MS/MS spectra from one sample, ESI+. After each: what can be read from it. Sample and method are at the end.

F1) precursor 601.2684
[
243.111:0.059
285.122:0.212 "C16H17N2O3+"
299.139:1.000 "C17H19N2O3+"
300.144:0.282
301.153:0.089
303.136:0.064
313.154:0.164 "C18H21N2O3+"
476.215:0.098 "C27H30N3O5+"
477.222:0.099
478.232:0.068
]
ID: Likely formula C33H36N4O7 ([M+H]+, ion C33H37N4O7+). Likely class: Tetrapyrroles and derivatives. Eluted at 305 s.

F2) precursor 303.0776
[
181.064:0.333
182.071:0.634
183.077:0.087
217.041:1.000 "C13H10ClO+"
218.046:0.107
219.038:0.225
]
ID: Tentative composition C17H16ClO3+. Eluted at 310 s.
Possible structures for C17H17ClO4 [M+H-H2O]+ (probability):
- Fenirofibrate, CC(C)(Oc1ccc(C(O)c2ccc(Cl)cc2)cc1)C(=O)O: 30%
- something else: 70%

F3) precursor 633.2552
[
205.096:0.090 "C11H13N2O2+"
255.113:0.114 "C15H15N2O2+"
286.132:0.080 "C19H16N3+"
299.138:1.000 "C17H19N2O3+"
300.141:0.235
301.121:0.071
327.132:0.135
427.145:0.124
429.160:0.108
633.255:0.235 "precursor"
]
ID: Tentative composition C33H37N4O9+. Eluted at 315 s.

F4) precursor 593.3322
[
180.101:1.000 "C10H14NO2+"
181.104:0.108
303.169:0.267
343.163:0.093
344.170:0.050
468.248:0.048
]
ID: Likely formula C33H44N4O6 ([M+H]+, ion C33H45N4O6+). Likely class: Tetrapyrroles and derivatives. A better scan would help confirm this. Eluted at 316 s.
Possible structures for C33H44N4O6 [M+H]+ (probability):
- Urobilinogen, CCC1=C(C)C(Cc2[nH]c(Cc3[nH]c(CC4NC(=O)C(C)=C4CC)c(C)c3CCC(=O)O)c(CCC(=O)O)c2C)NC1=O: 45%
- something else: 55%

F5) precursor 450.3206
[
147.116:0.292 "C11H15+"
149.132:0.273 "C11H17+"
158.081:0.449 "C7H12NO3+ (*C(C)CCC(=O)NCC(=O)O)"
161.133:0.281 "C12H17+"
175.147:0.285 "C13H19+"
201.163:0.698 "C15H21+"
215.179:0.545 "C16H23+"
321.257:0.683 "C24H33+"
339.269:0.994 "C24H35O+"
414.299:1.000 "C26H40NO3+"
]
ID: [M+H]+ of C26H43NO5, probably Glycoursodeoxycholic acid, CC(CCC(=O)NCC(=O)O)C1CCC2C3C(O)CC4CC(O)CCC4(C)C3CCC12C. Likely class: Steroids and steroid derivatives. Eluted at 319 s.
Possible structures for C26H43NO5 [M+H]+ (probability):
- Glycoursodeoxycholic acid, CC(CCC(=O)NCC(=O)O)C1CCC2C3C(O)CC4CC(O)CCC4(C)C3CCC12C: 83%
- glycodeoxycholic acid, CC(CCC(=O)NCC(=O)O)C1CCC2C3CCC4CC(O)CCC4(C)C3CC(O)C12C: 3%
- something else: 14%

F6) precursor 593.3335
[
124.075:0.046 "C7H10NO+"
180.102:1.000 "C10H14NO2+"
181.105:0.119
303.170:0.258
343.166:0.060
344.172:0.057
]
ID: Tentatively Urobilinogen, CCC1=C(C)C(Cc2[nH]c(Cc3[nH]c(CC4NC(=O)C(C)=C4CC)c(C)c3CCC(=O)O)c(CCC(=O)O)c2C)NC1=O (C33H44N4O6, [M+H]+). Likely class: Tetrapyrroles and derivatives. A better scan would help confirm this. Eluted at 320 s.
Possible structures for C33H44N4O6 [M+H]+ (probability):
- Urobilinogen, CCC1=C(C)C(Cc2[nH]c(Cc3[nH]c(CC4NC(=O)C(C)=C4CC)c(C)c3CCC(=O)O)c(CCC(=O)O)c2C)NC1=O: 55%
- something else: 45%

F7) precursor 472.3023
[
123.118:0.035 "C9H15+"
189.159:0.047
311.080:0.032
321.252:0.032
397.267:0.113 "C24H38NaO3+"
398.282:0.034
407.774:0.032
454.297:0.124
472.304:1.000 "precursor"
]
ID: Tentative composition C26H43NNaO5+. Likely class: Steroids and steroid derivatives. Eluted at 324 s.

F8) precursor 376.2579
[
125.070:0.067 "C6H9N2O+"
208.144:0.067 "C11H18N3O+"
209.128:0.288 "C11H17N2O2+"
218.129:0.128 "C12H16N3O+"
262.252:0.096 "C18H32N+"
275.174:0.133 "C16H23N2O2+"
292.201:0.362 "C16H26N3O2+"
293.186:0.226
302.185:0.322 "C17H24N3O2+"
376.258:1.000 "precursor"
]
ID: Tentatively CC(C)(C)C(=O)Nc1cc(NC(=O)C(C)(C)C)cc(NC(=O)C(C)(C)C)c1 (C21H33N3O3, [M+H]+). Likely class: Benzene and substituted derivatives. Eluted at 327 s.
Possible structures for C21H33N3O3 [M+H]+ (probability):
- CC(C)(C)C(=O)Nc1cc(NC(=O)C(C)(C)C)cc(NC(=O)C(C)(C)C)c1: 70%
- something else: 30%

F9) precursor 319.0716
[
121.028:0.292 "C7H5O2+"
138.993:1.000 "C7H4ClO+"
139.997:0.059
140.992:0.224
233.035:0.707 "C13H10ClO2+"
234.039:0.097
235.032:0.211 "C16H8Cl+"
]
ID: Tentatively Fenofibric acid, CC(C)(Oc1ccc(C(=O)c2ccc(Cl)cc2)cc1)C(=O)O (C17H15ClO4, [M+H]+). A better scan would help confirm this. Eluted at 339 s.
Possible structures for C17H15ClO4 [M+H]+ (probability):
- Fenofibric acid, CC(C)(Oc1ccc(C(=O)c2ccc(Cl)cc2)cc1)C(=O)O: 56%
- something else: 44%

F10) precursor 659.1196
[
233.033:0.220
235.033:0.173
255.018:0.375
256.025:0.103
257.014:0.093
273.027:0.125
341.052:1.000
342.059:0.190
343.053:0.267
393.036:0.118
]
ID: Ion formula C34H30Cl2NaO8+; adduct and structure open. Likely class: Benzene and substituted derivatives. Eluted at 343 s.

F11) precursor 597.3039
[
95.082:0.042
98.983:0.110 "H4O4P+"
123.115:0.042 "C9H15+"
155.009:0.163 "C3H8O5P+"
189.162:0.061 "C14H21+"
263.240:0.081
335.068:0.057
337.272:1.000 "C21H37O3+"
338.275:0.217
339.279:0.054
]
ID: Tentatively the lipid LPI 18:2 (C27H49O12P, [M+H]+). Eluted at 364 s.

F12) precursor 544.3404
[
104.107:0.168 "C5H14NO+"
124.999:0.049 "C2H6O4P+"
184.073:1.000 "C5H15NO4P+"
185.076:0.057
544.340:0.103 "precursor"
]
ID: Tentatively the lipid LPC 20:4 (C28H50NO7P, [M+H]+). Eluted at 380 s.

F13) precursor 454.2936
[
282.277:0.142 "C18H36NO+"
313.274:1.000 "C19H37O3+"
314.280:0.203
315.286:0.044
]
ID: Probably LPE 16:0, C21H44NO7P, as [M+H]+. Eluted at 387 s.

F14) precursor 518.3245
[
86.095:0.049 "C5H12N+"
104.107:0.464 "C5H14NO+"
146.982:0.260 "C2H5NaO4P+"
184.074:0.591
313.274:0.323 "C19H37O3+"
314.278:0.074
459.250:1.000 "C21H41NaO7P+"
460.254:0.247
518.324:0.088 "precursor"
]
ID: Probably LPC 16:0, C24H50NO7P, as [M+Na]+. Eluted at 395 s.

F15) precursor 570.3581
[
104.106:0.170 "C5H14NO+"
124.996:0.048
146.983:0.094 "C4H4O4P+"
184.075:1.000
509.267:0.231
510.275:0.084
]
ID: Probably LPC 22:5, C30H52NO7P, as [M+H]+. Eluted at 401 s.

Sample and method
Organism: Homo sapiens
MS platform: maXis
Material: plasma
Dataset: S aureus infection biomarkers
Keywords: GNPS, Metabolomics, plasma, human
